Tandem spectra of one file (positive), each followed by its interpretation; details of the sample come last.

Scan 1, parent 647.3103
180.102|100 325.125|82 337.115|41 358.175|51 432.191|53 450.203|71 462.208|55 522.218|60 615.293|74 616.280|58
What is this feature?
C35H43N4O8+; most likely C35H42N4O8 as [M+H]+. No structure assigned. Likely class: Tetrapyrroles and derivatives. This scan alone may not settle the call. Elutes at 6.3 min.
Peak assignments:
  180.102 C10H14NO2+
  325.125 C23H17O2+
  358.175 C19H24N3O4+
  432.191 C25H26N3O4+
Possible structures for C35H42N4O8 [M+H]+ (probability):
  CCC1=C(C)C(Cc2[nH]c(C3c4[nH]c(Cc5[nH]c(C=O)c(C)c5CCO)c(C)c4C(=O)C3C(=O)OC)c(CCC(=O)O)c2C)NC1=O (in silico) 0.15
  C=CC1=C(C)C(Cc2[nH]c(C3c4[nH]c(CC5(CO)NC(=O)C(C)=C5CC)c(C)c4C(=O)C3C(=O)OC)c(CCC(=O)O)c2C)NC1=O 0.05
  C=CC1=C(C)C(Cc2[nH]c(C3c4[nH]c(CC5=C(CC)C(C)(CO)C(=O)N5)c(C)c4C(=O)C3C(=O)OC)c(CCC(=O)O)c2C)NC1=O 0.05
  other 0.75

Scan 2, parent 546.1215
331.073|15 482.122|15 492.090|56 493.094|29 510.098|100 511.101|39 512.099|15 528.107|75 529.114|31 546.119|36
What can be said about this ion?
Mass differences fit 2 H2O to 510.098, 3 H2O to 492.090. Formula: undetermined. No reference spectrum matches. Elutes at 8.1 min.

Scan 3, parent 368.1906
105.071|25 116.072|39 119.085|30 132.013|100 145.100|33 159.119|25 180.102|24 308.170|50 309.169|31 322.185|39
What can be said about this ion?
C19H30NO4S+; most likely C19H29NO4S as [M+H]+. No structure assigned. This scan alone may not settle the call. Elutes at 6.6 min.
Peak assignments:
  105.071 C8H9+
  116.072 C5H10NO2+
  119.085 C9H11+
  132.013 C4H6NO2S+
  145.100 C11H13+
  180.102 C10H14NO2+ (C9H16O2S lost)
  308.170 C17H26NO2S+ (C2H4O2 lost)
  322.185 C18H28NO2S+ (CH2O2 lost)

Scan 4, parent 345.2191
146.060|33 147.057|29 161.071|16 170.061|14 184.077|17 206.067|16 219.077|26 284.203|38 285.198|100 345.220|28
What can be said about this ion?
Best ion formula, uncertain: C20H29N2O3+. This scan alone may not settle the call. Elutes at 7.3 min.
Peak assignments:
  146.060 C9H8NO+ (C11H21NO2 lost)
  147.057 C8H7N2O+ (C12H22O2 lost)
  161.071 C9H9N2O+ (C11H20O2 lost)
  170.061 C11H8NO+ (C9H21NO2 lost)
  184.077 C12H10NO+ (C8H19NO2 lost)
  219.077 C11H11N2O3+ (C9H18 lost)
  284.203 C19H26NO+ (CH3NO2 lost)
  285.198 C18H25N2O+ (C2H4O2 lost)
  345.220 C20H29N2O3+ (precursor)

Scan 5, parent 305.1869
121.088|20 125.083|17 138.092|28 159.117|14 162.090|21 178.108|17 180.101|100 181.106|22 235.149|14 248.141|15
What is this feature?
Formula: undetermined. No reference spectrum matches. Elutes at 7.1 min.

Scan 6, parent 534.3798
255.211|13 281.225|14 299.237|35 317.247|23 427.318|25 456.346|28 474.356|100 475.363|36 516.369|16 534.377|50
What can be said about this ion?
C31H52NO6+; most likely C31H51NO6 as [M+H]+. No structure assigned. Elutes at 6.2 min.
Peak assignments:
  255.211 C19H27+
  281.225 C21H29+
  299.237 C21H31O+
  317.247 C21H33O2+
  427.318 C28H43O3+ (C3H9NO3 lost)
  456.346 C29H46NO3+ (C2H6O3 lost)
  474.356 C29H48NO4+ (C2H4O2 lost)
  516.369 C31H50NO5+ (H2O lost)
  534.377 C31H52NO6+ (precursor)

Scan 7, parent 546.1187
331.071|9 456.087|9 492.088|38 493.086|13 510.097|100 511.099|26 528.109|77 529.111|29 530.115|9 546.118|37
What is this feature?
C27H20N3O10+; most likely C27H19N3O10 as [M+H]+. No structure assigned. Elutes at 7.0 min.
Peak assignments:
  331.071 C19H11N2O4+
  456.087 C24H14N3O7+ (C3H6O3 lost)
  492.088 C27H14N3O7+ (3 H2O lost)
  493.086 C24H17N2O10+ (C3H3N lost)
  510.097 C27H16N3O8+ (2 H2O lost)
  528.109 C27H18N3O9+ (H2O lost)
  546.118 C27H20N3O10+ (precursor)

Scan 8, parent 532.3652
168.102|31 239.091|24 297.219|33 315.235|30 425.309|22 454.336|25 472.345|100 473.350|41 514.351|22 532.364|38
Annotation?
Best ion formula, uncertain: C31H50NO6+. Elutes at 6.6 min.
Peak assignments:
  168.102 C9H14NO2+
  239.091 C12H15O5+
  297.219 C21H29O+
  315.235 C21H31O2+
  425.309 C28H41O3+ (C3H9NO3 lost)
  454.336 C29H44NO3+ (C2H6O3 lost)
  472.345 C29H46NO4+ (C2H4O2 lost)
  514.351 C31H48NO5+ (H2O lost)
  532.364 C31H50NO6+ (precursor)

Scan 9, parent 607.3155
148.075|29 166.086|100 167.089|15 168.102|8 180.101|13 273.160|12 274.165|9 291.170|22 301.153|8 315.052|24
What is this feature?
Best ion formula, uncertain: C33H43N4O7+. Likely class: Tetrapyrroles and derivatives. Elutes at 6.4 min.
Peak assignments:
  148.075 C9H10NO+
  166.086 C9H12NO2+
  168.102 C9H14NO2+
  180.101 C10H14NO2+
  273.160 C16H21N2O2+
  274.165 C13H24NO5+
  291.170 C16H23N2O3+

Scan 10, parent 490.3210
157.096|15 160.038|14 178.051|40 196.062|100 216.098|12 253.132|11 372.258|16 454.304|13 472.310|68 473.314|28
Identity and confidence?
Mass differences fit H2O to 472.310, 2 H2O to 454.304. Formula: undetermined. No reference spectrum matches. Elutes at 7.8 min.

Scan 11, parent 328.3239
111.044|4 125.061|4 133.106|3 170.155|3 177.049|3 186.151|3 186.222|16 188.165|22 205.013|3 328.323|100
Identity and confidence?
Best ion formula, uncertain: C20H42NO2+. This scan alone may not settle the call. Elutes at 7.3 min.
Peak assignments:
  170.155 C10H20NO+ (C10H22O lost)
  186.151 C10H20NO2+ (C10H22 lost)
  186.222 C12H28N+ (C8H14O2 lost)
  188.165 C10H22NO2+ (C10H20 lost)
  328.323 C20H42NO2+ (precursor)

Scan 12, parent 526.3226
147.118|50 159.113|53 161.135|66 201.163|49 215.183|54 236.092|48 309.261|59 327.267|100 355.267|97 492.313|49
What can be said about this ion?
Formula candidates: C28H48NO6S+, score 0.11. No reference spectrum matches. Elutes at 8.1 min.

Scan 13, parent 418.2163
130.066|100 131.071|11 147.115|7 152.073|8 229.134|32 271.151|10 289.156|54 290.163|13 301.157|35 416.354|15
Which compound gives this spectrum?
C25H28N3O3+; most likely C25H27N3O3 as [M+H]+. No structure assigned. Elutes at 7.6 min.
Peak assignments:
  130.066 C9H8N+
  147.115 C11H15+
  229.134 C14H17N2O+ (C11H11NO2 lost)
  271.151 C21H19+ (C4H9N3O3 lost)

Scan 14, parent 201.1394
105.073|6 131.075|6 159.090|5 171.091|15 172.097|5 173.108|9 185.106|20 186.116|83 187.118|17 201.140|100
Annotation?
C13H17N2+; most likely C13H16N2 as [M+H]+. No structure assigned. Elutes at 7.0 min.
Peak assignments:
  171.091 C11H11N2+ (C2H6 lost)
  173.108 C11H13N2+ (C2H4 lost)
  185.106 C12H13N2+ (CH4 lost)
  201.140 C13H17N2+ (precursor)

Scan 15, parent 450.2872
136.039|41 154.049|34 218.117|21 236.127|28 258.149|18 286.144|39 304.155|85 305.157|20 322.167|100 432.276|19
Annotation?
Best ion formula, uncertain: C25H40NO6+. This scan alone may not settle the call. Elutes at 7.7 min.
Peak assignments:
  136.039 C7H6NO2+
  154.049 C7H8NO3+
  218.117 C13H16NO2+
  236.127 C13H18NO3+
  258.149 C16H20NO2+ (C9H20O4 lost)
  304.155 C17H22NO4+ (C8H18O2 lost)
  322.167 C17H24NO5+ (C8H16O lost)
  432.276 C25H38NO5+ (H2O lost)

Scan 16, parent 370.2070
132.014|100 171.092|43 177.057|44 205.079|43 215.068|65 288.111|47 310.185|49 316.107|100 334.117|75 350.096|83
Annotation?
Best ion formula, uncertain: C19H32NO4S+. This scan alone may not settle the call. Much of the strong signal is not assigned to this ion. Elutes at 7.2 min.

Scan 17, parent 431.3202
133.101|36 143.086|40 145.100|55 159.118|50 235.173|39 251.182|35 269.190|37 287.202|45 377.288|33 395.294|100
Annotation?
The ion is C27H43O4+. Likely class: Steroids and steroid derivatives. This scan alone may not settle the call. Elutes at 8.0 min.
Peak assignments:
  133.101 C10H13+
  143.086 C11H11+
  145.100 C11H13+
  159.118 C12H15+
  269.190 C19H25O+ (C8H18O3 lost)
  287.202 C19H27O2+ (C8H16O2 lost)
  377.288 C27H37O+ (3 H2O lost)
  395.294 C27H39O2+ (2 H2O lost)

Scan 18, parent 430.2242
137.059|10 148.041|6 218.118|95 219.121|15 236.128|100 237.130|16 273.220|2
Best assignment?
Formula candidates: C24H32NO6+, score 0.40; C21H36NO6S+, score 0.34. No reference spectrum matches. Elutes at 6.4 min.

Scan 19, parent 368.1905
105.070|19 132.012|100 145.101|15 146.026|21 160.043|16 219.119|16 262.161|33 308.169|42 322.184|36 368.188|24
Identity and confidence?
C19H30NO4S+; most likely C19H29NO4S as [M+H]+. No structure assigned. This scan alone may not settle the call. Elutes at 6.7 min.
Peak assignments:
  105.070 C8H9+
  132.012 C4H6NO2S+
  145.101 C11H13+
  160.043 C6H10NO2S+
  308.169 C17H26NO2S+ (C2H4O2 lost)
  322.184 C18H28NO2S+ (CH2O2 lost)
  368.188 C19H30NO4S+ (precursor)

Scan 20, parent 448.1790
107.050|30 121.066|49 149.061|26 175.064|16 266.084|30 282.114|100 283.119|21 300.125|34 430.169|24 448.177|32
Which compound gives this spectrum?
C26H26NO6+; most likely C26H25NO6 as [M+H]+. No structure assigned. Elutes at 7.2 min.
Peak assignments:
  107.050 C7H7O+
  121.066 C8H9O+
  149.061 C9H9O2+
  266.084 C16H12NO3+ (C10H14O3 lost)
  282.114 C17H16NO3+ (C9H10O3 lost)
  300.125 C17H18NO4+ (C9H8O2 lost)
  430.169 C26H24NO5+ (H2O lost)
  448.177 C26H26NO6+ (precursor)

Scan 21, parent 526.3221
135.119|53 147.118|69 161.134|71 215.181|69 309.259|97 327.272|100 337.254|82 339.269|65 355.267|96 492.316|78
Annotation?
Low-mass fragments fit 135.119 C10H15+. Formula: undetermined. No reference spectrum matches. Elutes at 8.0 min.

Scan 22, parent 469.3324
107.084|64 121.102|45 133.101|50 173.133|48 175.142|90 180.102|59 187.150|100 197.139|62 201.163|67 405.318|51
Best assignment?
Best ion formula, uncertain: C30H45O4+. Elutes at 6.6 min.
Peak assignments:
  107.084 C8H11+
  121.102 C9H13+
  133.101 C10H13+
  173.133 C13H17+
  187.150 C14H19+
  201.163 C15H21+
  405.318 C29H41O+ (CH2O2 + H2O lost)

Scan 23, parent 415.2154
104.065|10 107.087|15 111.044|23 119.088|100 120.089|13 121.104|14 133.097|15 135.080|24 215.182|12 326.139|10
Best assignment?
Best ion formula, uncertain: C24H31O6+. This scan alone may not settle the call. Much of the strong signal is not assigned to this ion. Elutes at 8.1 min.

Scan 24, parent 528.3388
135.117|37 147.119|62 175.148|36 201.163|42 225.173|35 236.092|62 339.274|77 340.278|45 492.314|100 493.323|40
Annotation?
Best ion formula, uncertain: C28H50NO6S+. Likely class: Steroids and steroid derivatives. Elutes at 8.2 min.
Peak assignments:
  135.117 C10H15+
  175.148 C13H19+
  201.163 C15H21+
  236.092 C12H14NO4+
  339.274 C21H39OS+ (C7H11NO5 lost)
  492.314 C28H46NO4S+ (2 H2O lost)

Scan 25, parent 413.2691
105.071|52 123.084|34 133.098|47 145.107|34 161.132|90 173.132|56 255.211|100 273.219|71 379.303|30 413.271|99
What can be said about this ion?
[M+Na]+ of C24H38O4; a weak lead is 12-Ketolithocholic acid, CC(CCC(=O)O)C1CCC2C3CCC4CC(O)CCC4(C)C3CC(=O)C12C or something close to it. Likely class: Steroids and steroid derivatives. This ion alone may not settle the call. Elutes at 7.6 min.
Peak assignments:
  105.071 C8H9+
  161.132 C12H17+
  173.132 C13H17+
  413.271 C24H38NaO4+ (precursor)

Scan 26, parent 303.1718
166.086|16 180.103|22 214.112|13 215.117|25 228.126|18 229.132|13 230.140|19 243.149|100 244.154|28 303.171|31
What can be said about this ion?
[M+H]+ of C17H22N2O3; a weak lead is CCC1=C(C)C(=O)NC1=Cc1[nH]c(C)c(CCC(=O)O)c1C or something close to it. Likely class: Tetrapyrroles and derivatives. Elutes at 6.5 min.
Peak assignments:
  166.086 C9H12NO2+ (C8H11NO lost)
  180.103 C10H14NO2+ (C7H9NO lost)
  215.117 C13H15N2O+ (C4H8O2 lost)
  229.132 C14H17N2O+ (C3H6O2 lost)
  243.149 C15H19N2O+ (C2H4O2 lost)
  303.171 C17H23N2O3+ (precursor)
Possible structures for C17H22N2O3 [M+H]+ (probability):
  CCC1=C(C)C(=O)NC1=Cc1[nH]c(C)c(CCC(=O)O)c1C 0.20
  CCC1=C(CC)C(=Cc2[nH]cc(CCC(=O)O)c2C)NC1=O 0.04
  CCC1=C(C)C(=O)NC1=Cc1cc(C)c(CCCC(=O)O)[nH]1 0.03
  other 0.73

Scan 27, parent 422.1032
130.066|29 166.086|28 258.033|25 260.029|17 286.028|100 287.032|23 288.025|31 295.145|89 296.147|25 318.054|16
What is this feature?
[M+H]+ of C20H20ClNO7, probably O-Des[2-aminoethyl]-O-carboxymethyl dehydroamlodipine, CCOC(=O)c1c(COCC(=O)O)nc(C)c(C(=O)OC)c1-c1ccccc1Cl. Likely class: Benzene and substituted derivatives. Elutes at 6.9 min.
Peak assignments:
  130.066 C9H8N+
  166.086 C9H12NO2+
  258.033 C14H9ClNO2+ (C6H12O5 lost)
  286.028 C15H9ClNO3+ (C5H12O4 lost)
  318.054 C16H13ClNO4+ (C4H8O3 lost)
Possible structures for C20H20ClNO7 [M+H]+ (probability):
  O-Des[2-aminoethyl]-O-carboxymethyl dehydroamlodipine, CCOC(=O)c1c(COCC(=O)O)nc(C)c(C(=O)OC)c1-c1ccccc1Cl 0.71
  other 0.29

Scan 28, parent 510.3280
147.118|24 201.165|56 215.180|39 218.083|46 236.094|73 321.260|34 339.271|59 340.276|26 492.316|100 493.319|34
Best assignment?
Best ion formula, uncertain: C31H44NO5+. Elutes at 8.2 min.
Peak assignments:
  147.118 C11H15+
  201.165 C15H21+
  215.180 C16H23+
  218.083 C12H12NO3+
  236.094 C12H14NO4+
  321.260 C24H33+ (C7H11NO5 lost)
  339.271 C24H35O+ (C7H9NO4 lost)
  492.316 C31H42NO4+ (H2O lost)

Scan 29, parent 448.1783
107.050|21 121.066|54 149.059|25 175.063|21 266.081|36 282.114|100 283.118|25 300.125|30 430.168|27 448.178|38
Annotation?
C26H26NO6+; most likely C26H25NO6 as [M+H]+. No structure assigned. Elutes at 7.1 min.
Peak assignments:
  107.050 C7H7O+
  121.066 C8H9O+
  149.059 C9H9O2+
  266.081 C16H12NO3+ (C10H14O3 lost)
  282.114 C17H16NO3+ (C9H10O3 lost)
  300.125 C17H18NO4+ (C9H8O2 lost)
  430.168 C26H24NO5+ (H2O lost)
  448.178 C26H26NO6+ (precursor)

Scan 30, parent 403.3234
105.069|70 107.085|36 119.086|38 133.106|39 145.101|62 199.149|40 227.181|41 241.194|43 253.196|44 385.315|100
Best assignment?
Best ion formula, uncertain: C26H43O3+. Likely class: Steroids and steroid derivatives. Elutes at 6.9 min.
Peak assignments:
  105.069 C8H9+
  107.085 C8H11+
  119.086 C9H11+
  145.101 C11H13+
  199.149 C15H19+
  227.181 C17H23+ (C9H20O3 lost)
  241.194 C18H25+ (C8H18O3 lost)

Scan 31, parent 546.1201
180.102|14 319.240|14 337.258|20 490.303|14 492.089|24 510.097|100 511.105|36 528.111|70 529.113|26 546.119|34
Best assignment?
C27H20N3O10+; most likely C27H19N3O10 as [M+H]+. No structure assigned. Elutes at 7.5 min.
Peak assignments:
  510.097 C27H16N3O8+ (2 H2O lost)
  546.119 C27H20N3O10+ (precursor)

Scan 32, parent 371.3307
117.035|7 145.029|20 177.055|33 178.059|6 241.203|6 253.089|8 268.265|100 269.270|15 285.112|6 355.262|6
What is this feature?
The ion is C21H43N2O3+. This scan alone may not settle the call. Elutes at 8.1 min.
Peak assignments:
  117.035 C8H5O+
  268.265 C17H34NO+ (C4H9NO2 lost)

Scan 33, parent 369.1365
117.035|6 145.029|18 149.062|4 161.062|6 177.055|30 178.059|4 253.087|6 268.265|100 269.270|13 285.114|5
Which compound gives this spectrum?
The ion is C21H21O6+. This scan alone may not settle the call. Much of the strong signal is not assigned to this ion. Elutes at 8.0 min.

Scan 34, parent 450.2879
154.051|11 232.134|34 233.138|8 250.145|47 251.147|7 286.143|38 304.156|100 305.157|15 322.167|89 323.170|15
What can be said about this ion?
Best ion formula, uncertain: C25H40NO6+. This scan alone may not settle the call. Elutes at 7.8 min.
Peak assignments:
  154.051 C7H8NO3+
  232.134 C14H18NO2+
  250.145 C14H20NO3+
  304.156 C17H22NO4+ (C8H18O2 lost)
  322.167 C17H24NO5+ (C8H16O lost)

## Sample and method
Organism or sample type: Homo sapiens
MS platform: maXis
Study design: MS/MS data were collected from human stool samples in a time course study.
Method: maXis instrument, MS/MS
Material: stool
Title: Human Stool Study from Human Stool
MassIVE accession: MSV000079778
